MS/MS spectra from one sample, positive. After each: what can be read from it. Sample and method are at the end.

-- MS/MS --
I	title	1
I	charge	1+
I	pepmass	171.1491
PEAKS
55.0546, int 4 (C4H7+)
72.0447, int 48 (C3H6NO+ loss of C6H13N)
83.0858, int 13 (C6H11+ loss of C3H8N2O)
88.9530, int 3
89.0712, int 71 (C3H9N2O+ loss of C6H10)
171.1491, int 100 (C9H19N2O+ precursor)
Ion C9H19N2O+, likely [M+H]+ of C9H18N2O; structure open. RT = 1590 s.
Structure candidates for C9H18N2O [M+H]+, most likely first: 3-Cyclohexyl-1,1-dimethylurea, CN(C)C(=O)NC1CCCCC1 0.14; not listed 0.86

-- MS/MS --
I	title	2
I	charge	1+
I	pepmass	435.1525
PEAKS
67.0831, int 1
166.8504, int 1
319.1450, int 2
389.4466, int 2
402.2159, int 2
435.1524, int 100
Tentative composition C22H24N2NaO6+. Another ion of the same compound would help confirm this. RT = 1590 s

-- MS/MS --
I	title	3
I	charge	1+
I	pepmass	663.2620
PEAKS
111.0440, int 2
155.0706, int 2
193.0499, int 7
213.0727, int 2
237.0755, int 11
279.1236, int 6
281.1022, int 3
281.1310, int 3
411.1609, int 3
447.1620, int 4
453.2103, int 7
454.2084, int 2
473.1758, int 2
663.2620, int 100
By mass alone: 155.0706 C8H11O3+. RT = 1591 s

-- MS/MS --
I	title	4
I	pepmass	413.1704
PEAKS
91.0541, int 5 (C7H7+)
93.0700, int 5 (C7H9+)
119.0855, int 46 (C9H11+)
137.0595, int 5 (C8H9O2+)
159.0678, int 8
165.0544, int 7 (C9H9O3+)
174.0912, int 100 (C11H12NO+)
175.0946, int 15
200.0708, int 8 (C12H10NO2+)
229.0968, int 20 (C13H13N2O2+)
313.1254, int 8
356.1623, int 4
411.1870, int 4
413.1694, int 82 (C22H25N2O6+ precursor)
Ion C22H25N2O6+, likely [M+H]+ of C22H24N2O6; structure open. RT = 1591 s

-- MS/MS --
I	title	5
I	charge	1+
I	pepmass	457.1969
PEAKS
123.0804, int 7 (C8H11O+)
166.0861, int 21 (C9H12NO2+)
172.0759, int 6 (C11H10NO+)
194.0810, int 45 (C10H12NO3+)
200.0705, int 100 (C12H10NO2+)
201.0741, int 13
218.0809, int 34 (C12H12NO3+)
232.0966, int 44 (C13H14NO3+)
233.0999, int 8
279.1225, int 15 (C15H19O5+)
397.1758, int 10 (C22H25N2O5+ loss of C2H4O2)
425.1708, int 62 (C23H25N2O6+ loss of CH4O)
426.1735, int 20
457.1969, int 45 (C24H29N2O7+ precursor)
Ion C24H29N2O7+, likely [M+H]+ of C24H28N2O7; structure open. RT = 1591 s

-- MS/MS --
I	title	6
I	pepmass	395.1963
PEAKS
174.0912, int 16 (C11H12NO+)
224.1285, int 3 (C12H18NO3+)
227.1175, int 12 (C14H15N2O+)
229.0976, int 6 (C13H13N2O2+)
251.1184, int 4 (C16H15N2O+)
279.1491, int 5 (C18H19N2O+)
281.1646, int 6 (C18H21N2O+)
349.1550, int 3 (C21H21N2O3+ loss of C2H6O)
376.2583, int 5
377.2625, int 4
380.1729, int 11 (C22H24N2O4+•)
381.1804, int 14 (C22H25N2O4+ loss of CH2)
393.1812, int 6
395.1969, int 100 (C23H27N2O4+ precursor)
Ion C23H27N2O4+, likely [M+H]+ of C23H26N2O4; structure open. RT = 1593 s

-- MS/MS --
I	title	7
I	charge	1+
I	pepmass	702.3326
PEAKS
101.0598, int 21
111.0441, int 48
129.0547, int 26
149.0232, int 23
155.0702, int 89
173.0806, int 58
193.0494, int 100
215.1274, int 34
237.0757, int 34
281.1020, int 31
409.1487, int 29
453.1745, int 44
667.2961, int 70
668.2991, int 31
Mass differences fit H2O + NH3 to 667.2961. Candidate ion formulas, none certain: C33H52NO15+ (92% of fragment height). The first would be C33H48O15 as [M+NH4]+. Assuming C33H52NO15+: assigned ions: 667.2961 C33H47O14+, 453.1745 C22H29O10+, 409.1487 C20H25O9+, 281.1020 C14H17O6+, 237.0757 C12H13O5+, 215.1274 C11H19O4+, 193.0494 C10H9O4+, 173.0806 C8H13O4+, 155.0702 C8H11O3+, 149.0232 C8H5O3+, 129.0547 C6H9O3+, 111.0441 C6H7O2+, 101.0598 C5H9O2+. RT = 1593 s

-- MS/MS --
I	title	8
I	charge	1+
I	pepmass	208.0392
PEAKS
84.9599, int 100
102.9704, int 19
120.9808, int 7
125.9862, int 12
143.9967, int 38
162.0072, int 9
Likely calcium adduct ion: CaC7H10N3O2+. RT = 1593 s

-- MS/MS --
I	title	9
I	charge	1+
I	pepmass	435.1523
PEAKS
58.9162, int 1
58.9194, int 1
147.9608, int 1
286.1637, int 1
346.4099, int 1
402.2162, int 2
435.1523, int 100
Tentative composition C22H24N2NaO6+. Another ion of the same compound would help confirm this. RT = 1594 s

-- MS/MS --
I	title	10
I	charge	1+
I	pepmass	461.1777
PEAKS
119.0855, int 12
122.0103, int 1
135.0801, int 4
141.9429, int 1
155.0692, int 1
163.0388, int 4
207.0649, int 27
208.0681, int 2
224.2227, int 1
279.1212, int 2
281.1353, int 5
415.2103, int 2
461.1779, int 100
By mass alone: 119.0855 C9H11+. RT = 1595 s

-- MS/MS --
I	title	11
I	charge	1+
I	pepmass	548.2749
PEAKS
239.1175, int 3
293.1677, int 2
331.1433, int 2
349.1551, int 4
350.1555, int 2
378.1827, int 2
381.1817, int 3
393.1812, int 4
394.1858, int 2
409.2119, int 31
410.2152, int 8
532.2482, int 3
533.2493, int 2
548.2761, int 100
Candidate ion formulas, none certain: C27H44NNaO7P+ (91% of fragment height). The first would be C27H44NO7P as [M+Na]+. RT = 1595 s

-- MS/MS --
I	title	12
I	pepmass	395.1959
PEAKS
174.0912, int 11 (C11H12NO+)
227.1178, int 9 (C14H15N2O+)
251.1181, int 3 (C16H15N2O+)
279.1487, int 5 (C18H19N2O+)
281.1641, int 8 (C18H21N2O+)
335.1382, int 4 (C20H19N2O3+ loss of C3H8O)
349.1553, int 4 (C21H21N2O3+ loss of C2H6O)
361.1183, int 4
362.1221, int 3
376.2591, int 4
380.1731, int 10 (C22H24N2O4+•)
381.1796, int 13 (C22H25N2O4+ loss of CH2)
393.1836, int 6
395.1968, int 100 (C23H27N2O4+ precursor)
Ion C23H27N2O4+, likely [M+H]+ of C23H26N2O4; structure open. RT = 1597 s

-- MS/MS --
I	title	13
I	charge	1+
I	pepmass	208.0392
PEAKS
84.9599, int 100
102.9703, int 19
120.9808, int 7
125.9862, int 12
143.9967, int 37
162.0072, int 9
Likely calcium adduct ion: CaC7H10N3O2+. RT = 1598 s

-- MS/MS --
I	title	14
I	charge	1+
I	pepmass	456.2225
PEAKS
69.0702, int 7 (C5H9+)
101.0599, int 5 (C5H9O2+)
111.0442, int 9 (C6H7O2+)
129.0546, int 7 (C6H9O3+)
149.0230, int 5 (C8H5O3+)
163.0388, int 19 (C9H7O3+)
193.0495, int 17 (C10H9O4+)
207.0650, int 100 (C11H11O4+)
208.0683, int 12
215.1272, int 4 (C11H19O4+)
279.1224, int 18 (C15H19O5+)
407.1691, int 6 (C21H27O8+ loss of CH7NO)
421.1859, int 6 (C22H29O8+ loss of H2O + NH3)
Tentative composition C22H34NO9+. RT = 1598 s

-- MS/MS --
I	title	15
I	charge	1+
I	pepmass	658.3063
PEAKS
69.0703, int 18 (C5H9+)
83.0494, int 13 (C5H7O+)
111.0441, int 31 (C6H7O2+)
129.0548, int 10 (C6H9O3+)
149.0231, int 31 (C8H5O3+)
155.0701, int 52 (C8H11O3+)
173.0808, int 64 (C8H13O4+)
193.0494, int 100 (C10H9O4+)
217.1064, int 32 (C10H17O5+)
279.1218, int 15 (C15H19O5+)
407.1690, int 29 (C21H27O8+)
451.1965, int 15 (C23H31O9+)
623.2693, int 61 (C31H43O13+ loss of H2O + NH3)
624.2713, int 23
Tentative composition C31H48NO14+. RT = 1598 s

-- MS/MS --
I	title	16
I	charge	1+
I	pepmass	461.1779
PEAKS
119.0857, int 2 (C9H11+)
155.0701, int 1 (C8H11O3+)
163.0389, int 3 (C9H7O3+)
207.0651, int 23 (C11H11O4+)
208.0692, int 3
281.1371, int 2
429.1462, int 1
430.1466, int 1
461.1780, int 100 (C22H30NaO9+ precursor)
Ion C22H30NaO9+, likely [M+Na]+ of C22H30O9; structure open. Another ion of the same compound would help confirm this. RT = 1598 s

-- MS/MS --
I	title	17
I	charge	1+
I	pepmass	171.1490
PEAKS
55.0546, int 4 (C4H7+)
72.0447, int 47 (C3H6NO+ loss of C6H13N)
83.0858, int 14 (C6H11+ loss of C3H8N2O)
89.0711, int 73 (C3H9N2O+ loss of C6H10)
171.1490, int 100 (C9H19N2O+ precursor)
Ion C9H19N2O+, likely [M+H]+ of C9H18N2O; structure open. RT = 1599 s.
Structure candidates for C9H18N2O [M+H]+, most likely first: 3-Cyclohexyl-1,1-dimethylurea, CN(C)C(=O)NC1CCCCC1 0.14; not listed 0.86

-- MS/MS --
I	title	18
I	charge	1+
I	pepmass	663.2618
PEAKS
83.0494, int 3 (C5H7O+)
127.0362, int 2 (C4H8NaO3+)
149.0233, int 2 (C8H5O3+)
155.0702, int 5 (C8H11O3+)
173.0808, int 3 (C8H13O4+)
193.0481, int 8 (C8H10NaO4+)
217.1072, int 4 (C10H17O5+)
279.1205, int 2 (C13H20NaO5+)
447.1617, int 19 (C21H28NaO9+)
448.1678, int 6
459.1400, int 2
481.2723, int 2
589.7565, int 2
663.2617, int 100 (C31H44NaO14+ precursor)
Tentative composition C31H44NaO14+. RT = 1599 s

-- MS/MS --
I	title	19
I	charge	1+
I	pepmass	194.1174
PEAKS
58.0655, int 14 (C3H8N+)
71.9522, int 13
89.0599, int 27
107.0491, int 3 (C7H7O+ loss of C4H9NO)
112.9783, int 3
128.0193, int 3
130.9889, int 9
133.0857, int 6
135.0439, int 53 (C8H7O2+ loss of C3H9N)
136.0474, int 5
194.1174, int 100 (C11H16NO2+ precursor)
Tentative composition C11H16NO2+. This spectrum alone may not be enough to confirm it. RT = 1600 s

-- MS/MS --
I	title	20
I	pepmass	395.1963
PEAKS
174.0912, int 11 (C11H12NO+)
212.0949, int 4 (C13H12N2O+•)
227.1179, int 10 (C14H15N2O+)
251.1191, int 4 (C16H15N2O+)
279.1503, int 6 (C18H19N2O+)
281.1647, int 7 (C18H21N2O+)
335.1393, int 5 (C20H19N2O3+ loss of C3H8O)
362.1204, int 3
363.1314, int 3
376.2603, int 4
380.1721, int 10 (C22H24N2O4+•)
381.1798, int 15 (C22H25N2O4+ loss of CH2)
393.1805, int 3
395.1969, int 100 (C23H27N2O4+ precursor)
Ion C23H27N2O4+, likely [M+H]+ of C23H26N2O4; structure open. RT = 1601 s

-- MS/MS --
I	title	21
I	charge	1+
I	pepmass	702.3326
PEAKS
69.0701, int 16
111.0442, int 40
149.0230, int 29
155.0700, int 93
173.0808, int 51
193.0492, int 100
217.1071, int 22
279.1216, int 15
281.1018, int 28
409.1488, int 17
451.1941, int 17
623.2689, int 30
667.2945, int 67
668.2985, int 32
Mass differences fit H2O + NH3 to 667.2945. Candidate ion formulas, none certain: C33H52NO15+ (95% of fragment height). The first would be C33H48O15 as [M+NH4]+. Assuming C33H52NO15+: peaks explained: 667.2945 C33H47O14+, 623.2689 C31H43O13+, 451.1941 C23H31O9+, 409.1488 C20H25O9+, 281.1018 C14H17O6+, 279.1216 C15H19O5+, 217.1071 C10H17O5+, 193.0492 C10H9O4+, 173.0808 C8H13O4+, 155.0700 C8H11O3+, 149.0230 C8H5O3+, 111.0442 C6H7O2+, 69.0701 C5H9+. RT = 1602 s

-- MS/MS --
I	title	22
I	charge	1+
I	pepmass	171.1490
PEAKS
55.0546, int 4 (C4H7+)
72.0447, int 49 (C3H6NO+ loss of C6H13N)
83.0857, int 13 (C6H11+ loss of C3H8N2O)
89.0711, int 69 (C3H9N2O+ loss of C6H10)
171.1490, int 100 (C9H19N2O+ precursor)
Ion C9H19N2O+, likely [M+H]+ of C9H18N2O; structure open. RT = 1603 s.
Structure candidates for C9H18N2O [M+H]+, most likely first: 3-Cyclohexyl-1,1-dimethylurea, CN(C)C(=O)NC1CCCCC1 0.14; not listed 0.86

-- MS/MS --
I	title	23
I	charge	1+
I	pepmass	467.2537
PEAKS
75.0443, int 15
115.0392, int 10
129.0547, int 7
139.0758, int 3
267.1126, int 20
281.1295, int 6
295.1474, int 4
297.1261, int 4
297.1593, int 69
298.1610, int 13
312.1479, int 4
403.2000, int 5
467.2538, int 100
By mass alone: 115.0392 C5H7O3+, 75.0443 C3H7O2+. RT = 1604 s

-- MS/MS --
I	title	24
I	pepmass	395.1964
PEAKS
69.0702, int 6 (C5H9+)
163.0389, int 17 (C9H7O3+)
174.0911, int 15 (C11H12NO+)
181.0495, int 6 (C9H9O4+)
227.1175, int 10 (C14H15N2O+)
249.1119, int 22 (C14H17O4+)
279.1489, int 7 (C18H19N2O+)
281.1649, int 7 (C18H21N2O+)
349.1551, int 5 (C21H21N2O3+ loss of C2H6O)
376.2619, int 5
380.1715, int 11 (C22H24N2O4+•)
381.1799, int 18 (C22H25N2O4+ loss of CH2)
393.1832, int 7
395.1969, int 100 (C23H27N2O4+ precursor)
Ion C23H27N2O4+, likely [M+H]+ of C23H26N2O4; structure open. RT = 1605 s

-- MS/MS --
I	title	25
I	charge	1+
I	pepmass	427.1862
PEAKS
93.0700, int 32 (C7H9+)
121.0648, int 29 (C8H9O+)
123.0805, int 25 (C8H11O+)
149.0235, int 53 (C8H5O3+)
149.0599, int 33 (C9H9O2+)
181.0856, int 27 (C10H13O3+)
193.0496, int 31 (C10H9O4+)
215.0813, int 42 (C12H11N2O2+)
229.0963, int 25 (C13H13N2O2+)
319.1444, int 24 (C20H19N2O2+)
363.1335, int 58 (C21H19N2O4+ loss of C2H8O2)
385.0923, int 35
395.1602, int 100 (C22H23N2O5+ loss of CH4O)
427.1851, int 58 (C23H27N2O6+ precursor)
Tentative composition C23H27N2O6+. RT = 1605 s

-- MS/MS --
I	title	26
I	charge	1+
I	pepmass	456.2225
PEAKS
69.0702, int 22 (C5H9+)
111.0442, int 20 (C6H7O2+)
115.0751, int 9 (C6H11O2+)
143.0704, int 7 (C7H11O3+)
149.0230, int 24 (C8H5O3+)
193.0493, int 89 (C10H9O4+)
194.0529, int 10
207.0649, int 14 (C11H11O4+)
229.1431, int 9 (C12H21O4+)
279.1224, int 100 (C15H19O5+)
280.1251, int 16
407.1703, int 42 (C21H27O8+ loss of CH7NO)
408.1734, int 8
421.1837, int 20 (C22H29O8+ loss of H2O + NH3)
Ion C22H34NO9+, likely [M+NH4]+ of C22H30O9; structure open. RT = 1606 s

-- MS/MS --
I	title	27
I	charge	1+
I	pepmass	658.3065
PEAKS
69.0703, int 22 (C5H9+)
83.0496, int 11 (C5H7O+)
111.0441, int 29 (C6H7O2+)
149.0232, int 34 (C8H5O3+)
155.0702, int 56 (C8H11O3+)
173.0807, int 61 (C8H13O4+)
193.0495, int 100 (C10H9O4+)
194.0530, int 12
217.1069, int 35 (C10H17O5+)
235.0961, int 11 (C13H15O4+)
279.1229, int 11 (C15H19O5+)
407.1704, int 42 (C21H27O8+)
623.2681, int 59 (C31H43O13+ loss of H2O + NH3)
624.2697, int 20
Tentative composition C31H48NO14+. RT = 1607 s

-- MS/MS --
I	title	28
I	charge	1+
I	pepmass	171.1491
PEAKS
55.0546, int 4 (C4H7+)
72.0447, int 48 (C3H6NO+ loss of C6H13N)
83.0857, int 12 (C6H11+ loss of C3H8N2O)
88.9528, int 3
89.0711, int 70 (C3H9N2O+ loss of C6H10)
171.1490, int 100 (C9H19N2O+ precursor)
Ion C9H19N2O+, likely [M+H]+ of C9H18N2O; structure open. RT = 1608 s.
Structure candidates for C9H18N2O [M+H]+, most likely first: 3-Cyclohexyl-1,1-dimethylurea, CN(C)C(=O)NC1CCCCC1 0.14; not listed 0.86

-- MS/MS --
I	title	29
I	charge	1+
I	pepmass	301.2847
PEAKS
240.2320, int 100 (C15H30NO+ loss of C2H7NO)
241.2354, int 18
301.2846, int 22 (C17H37N2O2+ precursor)
[M+H]+ of C17H36N2O2; probably lauramidopropyl dimethylamine oxide, CCCCCCCCCCCC(=O)NCCC[N+](C)(C)[O-] or a near isomer. RT = 1609 s.
Structure candidates for C17H36N2O2 [M+H]+, most likely first: lauramidopropyl dimethylamine oxide, CCCCCCCCCCCC(=O)NCCC[N+](C)(C)[O-] 0.76; not listed 0.24

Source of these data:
Species: Mitragyna speciosa
Acquired on: Q Exactive Plus
Material: leaf
Strain: red vein
Method: positive mode, Q Exactive Plus
Dataset: Mitragyna speciosa alkaloid fraction from MeOH crude extract
Keywords: Natural Product
